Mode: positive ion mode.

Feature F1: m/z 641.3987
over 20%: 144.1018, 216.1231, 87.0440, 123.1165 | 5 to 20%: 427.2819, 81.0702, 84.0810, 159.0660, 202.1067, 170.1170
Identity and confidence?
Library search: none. Ranked ion formulas (unconfirmed): C31H58N2NaO10+ (93% of fragment height). By mass alone: 123.1165 C9H15+, 87.0440 C4H7O2+, 84.0810 C5H10N+, 81.0702 C6H9+. Elutes at 200 s.

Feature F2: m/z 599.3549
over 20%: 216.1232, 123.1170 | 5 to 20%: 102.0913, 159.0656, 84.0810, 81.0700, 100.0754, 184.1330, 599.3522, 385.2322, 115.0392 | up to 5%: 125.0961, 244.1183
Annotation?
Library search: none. Ranked ion formulas (unconfirmed): C30H51N2O10+ (83% of fragment height). By mass alone: 123.1170 C9H15+, 115.0392 C5H7O3+, 102.0913 C5H12NO+, 84.0810 C5H10N+, 81.0700 C6H9+. Elutes at 215 s.

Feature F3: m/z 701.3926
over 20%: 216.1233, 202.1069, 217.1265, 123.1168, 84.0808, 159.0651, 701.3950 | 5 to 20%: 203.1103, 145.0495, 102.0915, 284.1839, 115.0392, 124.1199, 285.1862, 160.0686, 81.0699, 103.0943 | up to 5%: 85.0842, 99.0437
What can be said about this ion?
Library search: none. Formula: undetermined. By mass alone: 123.1168 C9H15+, 115.0392 C5H7O3+, 102.0915 C5H12NO+, 84.0808 C5H10N+, 81.0699 C6H9+. Elutes at 193 s.

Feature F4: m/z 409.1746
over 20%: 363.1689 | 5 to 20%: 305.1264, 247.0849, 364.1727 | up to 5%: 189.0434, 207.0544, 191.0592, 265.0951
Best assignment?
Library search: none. Formula: undetermined. Neutral losses: CH2O2 to 363.1689. Elutes at 171 s.

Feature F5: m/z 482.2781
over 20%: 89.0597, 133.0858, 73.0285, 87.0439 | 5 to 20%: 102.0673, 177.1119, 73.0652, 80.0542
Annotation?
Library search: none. Ranked ion formulas (unconfirmed): C22H44NO8S+ (93% of fragment height). By mass alone: 89.0597 C4H9O2+, 87.0439 C4H7O2+, 73.0652 C4H9O+, 73.0285 C3H5O2+. Elutes at 236 s.

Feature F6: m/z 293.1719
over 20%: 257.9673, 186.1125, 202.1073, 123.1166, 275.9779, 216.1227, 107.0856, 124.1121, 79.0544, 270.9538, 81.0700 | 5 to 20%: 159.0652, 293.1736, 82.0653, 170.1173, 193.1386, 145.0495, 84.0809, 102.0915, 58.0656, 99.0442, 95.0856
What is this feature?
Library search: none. Formula: undetermined. By mass alone: 124.1121 C8H14N+, 123.1166 C9H15+, 107.0856 C8H11+, 102.0915 C5H12NO+, 99.0442 C5H7O2+, 95.0856 C7H11+, 84.0809 C5H10N+, 82.0653 C5H8N+, 81.0700 C6H9+, 79.0544 C6H7+, 58.0656 C3H8N+. Elutes at 179 s.

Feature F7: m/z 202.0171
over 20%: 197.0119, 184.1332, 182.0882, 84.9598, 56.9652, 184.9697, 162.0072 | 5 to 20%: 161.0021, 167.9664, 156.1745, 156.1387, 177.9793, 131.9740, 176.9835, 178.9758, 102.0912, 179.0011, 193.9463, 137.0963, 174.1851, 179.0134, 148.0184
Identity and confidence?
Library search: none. Formula: undetermined. Elutes at 170 s.

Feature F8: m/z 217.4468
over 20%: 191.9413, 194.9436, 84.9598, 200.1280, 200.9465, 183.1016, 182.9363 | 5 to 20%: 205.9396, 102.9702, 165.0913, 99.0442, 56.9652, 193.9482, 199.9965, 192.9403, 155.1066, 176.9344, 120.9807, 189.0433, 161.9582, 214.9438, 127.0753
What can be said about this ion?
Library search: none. Formula: undetermined. Elutes at 76 s.

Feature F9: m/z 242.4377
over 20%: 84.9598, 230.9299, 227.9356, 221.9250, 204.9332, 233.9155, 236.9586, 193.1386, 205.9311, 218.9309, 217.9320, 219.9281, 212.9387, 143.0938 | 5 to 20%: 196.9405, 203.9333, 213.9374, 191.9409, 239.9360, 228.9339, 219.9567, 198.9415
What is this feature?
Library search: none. Formula: undetermined. Elutes at 74 s.

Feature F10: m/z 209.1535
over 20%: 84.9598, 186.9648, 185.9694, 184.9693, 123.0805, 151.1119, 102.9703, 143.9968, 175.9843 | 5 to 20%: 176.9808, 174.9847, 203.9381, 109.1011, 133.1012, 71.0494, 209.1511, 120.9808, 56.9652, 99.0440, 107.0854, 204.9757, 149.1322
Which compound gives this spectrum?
Composition C13H21O2+; not identified further. This scan alone may not settle the call. Much of the strong signal is not assigned to this ion. Elutes at 178 s.

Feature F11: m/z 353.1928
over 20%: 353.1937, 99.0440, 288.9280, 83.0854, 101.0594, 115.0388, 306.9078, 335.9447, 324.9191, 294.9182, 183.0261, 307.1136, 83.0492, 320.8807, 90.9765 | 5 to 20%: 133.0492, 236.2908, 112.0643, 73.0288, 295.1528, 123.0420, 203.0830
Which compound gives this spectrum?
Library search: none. Formula: undetermined. By mass alone: 115.0388 C5H7O3+, 83.0854 C6H11+, 83.0492 C5H7O+, 73.0288 C3H5O2+. Elutes at 214 s.

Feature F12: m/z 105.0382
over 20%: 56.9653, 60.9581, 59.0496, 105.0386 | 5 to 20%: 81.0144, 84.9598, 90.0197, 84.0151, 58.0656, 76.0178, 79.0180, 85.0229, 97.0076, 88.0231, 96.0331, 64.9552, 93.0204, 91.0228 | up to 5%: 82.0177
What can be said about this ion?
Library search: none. Formula: undetermined. By mass alone: 59.0496 C3H7O+. Elutes at 33 s.

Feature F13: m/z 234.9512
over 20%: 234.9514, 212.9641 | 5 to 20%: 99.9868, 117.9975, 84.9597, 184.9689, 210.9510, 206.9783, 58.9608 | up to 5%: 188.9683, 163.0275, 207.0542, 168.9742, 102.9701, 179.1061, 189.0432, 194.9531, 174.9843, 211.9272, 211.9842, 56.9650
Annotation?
Reads as inorganic or metal-containing ion. Elutes at 210 s.

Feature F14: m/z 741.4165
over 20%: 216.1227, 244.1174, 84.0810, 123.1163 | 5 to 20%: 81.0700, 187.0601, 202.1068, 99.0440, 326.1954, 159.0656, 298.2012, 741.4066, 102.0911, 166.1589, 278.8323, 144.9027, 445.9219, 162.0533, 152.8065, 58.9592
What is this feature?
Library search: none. Ranked ion formulas (unconfirmed): C37H61N2O13+ (81% of fragment height). By mass alone: 166.1589 C11H20N+, 123.1163 C9H15+, 84.0810 C5H10N+, 81.0700 C6H9+. Elutes at 190 s.

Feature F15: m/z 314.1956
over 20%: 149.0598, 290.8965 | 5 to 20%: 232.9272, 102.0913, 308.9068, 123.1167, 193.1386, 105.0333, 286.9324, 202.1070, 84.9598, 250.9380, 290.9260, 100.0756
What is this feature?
Best ion formula, uncertain: C16H28NO5+. Elutes at 156 s.
Peaks: 100.0756 C5H10NO+; 102.0913 C5H12NO+; 105.0333 C7H5O+; 123.1167 C9H15+; 149.0598 C9H9O2+; 202.1070 C9H16NO4+

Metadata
Mass spectrometer: Q Exactive
Study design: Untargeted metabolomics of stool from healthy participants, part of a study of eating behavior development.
Sample metadata: run type: blank; method: C18 RP-UHPLC, Q Exactive, positive mode
Title: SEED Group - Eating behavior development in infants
